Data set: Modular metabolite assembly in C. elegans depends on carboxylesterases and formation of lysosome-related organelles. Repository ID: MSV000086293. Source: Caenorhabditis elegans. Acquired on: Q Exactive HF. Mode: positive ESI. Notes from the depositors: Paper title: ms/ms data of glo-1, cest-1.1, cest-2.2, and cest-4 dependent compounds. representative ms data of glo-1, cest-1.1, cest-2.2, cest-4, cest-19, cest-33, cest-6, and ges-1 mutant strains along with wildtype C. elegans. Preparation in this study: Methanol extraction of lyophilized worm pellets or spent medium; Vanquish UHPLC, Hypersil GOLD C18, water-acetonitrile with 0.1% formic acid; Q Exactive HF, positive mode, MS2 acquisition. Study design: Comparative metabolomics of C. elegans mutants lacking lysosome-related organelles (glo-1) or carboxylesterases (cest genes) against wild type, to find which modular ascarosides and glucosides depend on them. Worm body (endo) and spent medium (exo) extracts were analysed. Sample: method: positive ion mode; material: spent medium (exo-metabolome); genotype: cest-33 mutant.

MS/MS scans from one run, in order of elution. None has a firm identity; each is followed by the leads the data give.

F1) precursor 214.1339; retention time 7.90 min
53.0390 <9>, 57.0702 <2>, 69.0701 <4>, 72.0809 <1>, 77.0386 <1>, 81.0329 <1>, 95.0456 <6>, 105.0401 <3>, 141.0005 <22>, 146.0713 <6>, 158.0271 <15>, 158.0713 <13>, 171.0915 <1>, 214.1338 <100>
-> Precursor loses C4H8 to 158.0713, C5H8 to 146.0713. No confident formula. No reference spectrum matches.

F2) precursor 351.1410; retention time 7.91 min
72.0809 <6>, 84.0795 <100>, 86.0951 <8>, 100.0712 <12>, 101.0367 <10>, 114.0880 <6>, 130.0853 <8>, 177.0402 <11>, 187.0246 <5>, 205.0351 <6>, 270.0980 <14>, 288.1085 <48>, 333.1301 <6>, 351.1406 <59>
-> Ion C14H27N2O4S2+, likely [M+H]+ of C14H26N2O4S2; structure open. Estimated probability 0.90.
Peaks: 72.0809: C4H10N+; 84.0795: C5H10N+; 86.0951: C5H12N+; 130.0853: C6H12NO2+; 177.0402: C7H13OS2+; 187.0246: C8H11OS2+; 205.0351: C8H13O2S2+; 270.0980: C13H20NOS2+ (loss of CH7NO3); 288.1085: C13H22NO2S2+ (loss of CH5NO2); 351.1406: C14H27N2O4S2+ precursor

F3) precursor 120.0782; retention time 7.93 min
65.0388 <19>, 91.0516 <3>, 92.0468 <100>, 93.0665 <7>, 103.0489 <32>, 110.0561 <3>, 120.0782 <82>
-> Precursor loses C2H4 to 92.0468. No confident formula. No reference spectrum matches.
